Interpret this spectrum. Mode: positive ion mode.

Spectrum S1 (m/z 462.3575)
(111.116 8) C8H15+|(121.106 5)|(184.060 5) C8H10NO4+|(215.127 9) C11H19O4+|(230.248 34) C14H32NO+|(231.252 16)|(244.096 5)|(252.266 13) C17H34N+|(253.270 5)|(264.268 32) C18H34N+ (C10H14O4 lost)|(265.272 7)|(282.279 100) C18H36NO+ (C10H12O3 lost)|(283.281 27)|(284.282 7)|(302.302 8) C18H40NO2+ (C10H8O2 lost)|(324.284 7)|(396.312 6) C23H42NO4+ (C5H6 lost)|(426.314 5)
Call: Tentative composition C28H48NO4+. RT 1437 s.

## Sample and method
Source: Homo sapiens
MS platform: maXis
Study design: Sputum samples from people with cystic fibrosis are compared with samples from non-CF (healthy) individuals by LC-MS/MS on a maXis instrument. The design supports a comparison of disease groups.
Method: maXis instrument, HPLC
Material: sputum
Clinical group: cystic fibrosis
Dataset: CF sputum HPLC CF v non-CF maxis
Tags: Cystic Fibrosis
